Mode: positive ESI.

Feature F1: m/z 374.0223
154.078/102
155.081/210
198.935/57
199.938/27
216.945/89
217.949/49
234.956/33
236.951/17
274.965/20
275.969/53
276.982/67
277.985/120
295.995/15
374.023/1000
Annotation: Reads as inorganic or metal-containing ion. Confidence 0.80. Elutes at 7.6 min.

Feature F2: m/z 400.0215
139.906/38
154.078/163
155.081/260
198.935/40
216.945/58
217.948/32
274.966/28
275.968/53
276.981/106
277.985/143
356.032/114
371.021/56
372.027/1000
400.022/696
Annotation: Losses from the precursor: CO to 372.027, CO2 to 356.032. Formula: undetermined. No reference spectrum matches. Elutes at 7.6 min.

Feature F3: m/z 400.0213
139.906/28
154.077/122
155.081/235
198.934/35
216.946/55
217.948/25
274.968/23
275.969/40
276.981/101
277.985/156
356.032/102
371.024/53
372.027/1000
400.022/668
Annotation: Losses from the precursor: CO to 372.027, CO2 to 356.032. Formula: undetermined. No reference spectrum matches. Elutes at 7.7 min.

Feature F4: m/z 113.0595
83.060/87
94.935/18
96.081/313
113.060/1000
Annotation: Tentative composition C6H9O2+. Elutes at 7.5 min.

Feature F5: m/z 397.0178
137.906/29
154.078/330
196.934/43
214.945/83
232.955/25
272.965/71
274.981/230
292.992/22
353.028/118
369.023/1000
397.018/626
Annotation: Losses from the precursor: CO to 369.023, CO2 to 353.028. Formula candidates: C19H14BrN2O3+, score 0.32. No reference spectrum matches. Elutes at 7.7 min.

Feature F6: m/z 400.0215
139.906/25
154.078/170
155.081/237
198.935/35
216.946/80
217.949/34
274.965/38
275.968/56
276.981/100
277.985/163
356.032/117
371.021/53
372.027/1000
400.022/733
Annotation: Losses from the precursor: CO to 372.027, CO2 to 356.032. Formula: undetermined. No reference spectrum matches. Elutes at 7.9 min.

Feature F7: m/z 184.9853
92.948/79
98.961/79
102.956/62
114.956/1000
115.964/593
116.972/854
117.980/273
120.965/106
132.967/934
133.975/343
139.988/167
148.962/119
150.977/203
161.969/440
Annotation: Reads as inorganic or metal-containing ion. Confidence 0.80. Elutes at 7.8 min.

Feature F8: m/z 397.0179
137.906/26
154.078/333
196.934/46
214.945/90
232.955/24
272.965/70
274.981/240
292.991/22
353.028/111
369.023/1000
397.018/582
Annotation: Losses from the precursor: CO to 369.023, CO2 to 353.028. Formula candidates: C19H14BrN2O3+, score 0.21. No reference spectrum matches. Elutes at 7.9 min.

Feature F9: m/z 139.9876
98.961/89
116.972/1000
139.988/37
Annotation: Reads as inorganic or metal-containing ion. Confidence 0.80. Elutes at 7.9 min.

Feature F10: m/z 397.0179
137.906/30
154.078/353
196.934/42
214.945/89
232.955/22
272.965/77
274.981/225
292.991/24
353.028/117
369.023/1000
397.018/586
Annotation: Losses from the precursor: CO to 369.023, CO2 to 353.028. Formula candidates: C19H14BrN2O3+, score 0.21. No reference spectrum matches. Elutes at 7.8 min.

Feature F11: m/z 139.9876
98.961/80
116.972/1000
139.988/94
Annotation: Reads as inorganic or metal-containing ion. A better scan would help confirm this. Confidence 0.78. Elutes at 7.7 min.

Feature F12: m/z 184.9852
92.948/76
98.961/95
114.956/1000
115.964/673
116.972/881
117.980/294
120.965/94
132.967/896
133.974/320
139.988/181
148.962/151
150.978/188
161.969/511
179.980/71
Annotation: Reads as inorganic or metal-containing ion. Confidence 0.80. Elutes at 7.7 min.

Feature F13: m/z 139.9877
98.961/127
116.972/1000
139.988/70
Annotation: Reads as inorganic or metal-containing ion. A better scan would help confirm this. Confidence 0.78. Elutes at 7.8 min.

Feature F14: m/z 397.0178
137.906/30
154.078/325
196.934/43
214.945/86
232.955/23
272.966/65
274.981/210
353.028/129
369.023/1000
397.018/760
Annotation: Losses from the precursor: CO to 369.023, CO2 to 353.028. Formula candidates: C19H14BrN2O3+, score 0.32. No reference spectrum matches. Elutes at 7.6 min.

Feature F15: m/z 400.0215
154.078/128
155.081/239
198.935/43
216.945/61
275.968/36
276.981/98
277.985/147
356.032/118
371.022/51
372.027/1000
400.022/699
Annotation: Losses from the precursor: CO to 372.027, CO2 to 356.032. Formula: undetermined. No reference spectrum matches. Elutes at 7.8 min.

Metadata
Sample origin: Homo sapiens
Acquired on: Q Exactive
Study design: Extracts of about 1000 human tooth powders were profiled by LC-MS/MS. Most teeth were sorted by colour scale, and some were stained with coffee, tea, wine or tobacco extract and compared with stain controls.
Extract: methanol-water (1:1)
Method: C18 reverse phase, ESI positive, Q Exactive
Clinical group: no disease reported
Material: tooth powder
Study: phase2 1000 teeth
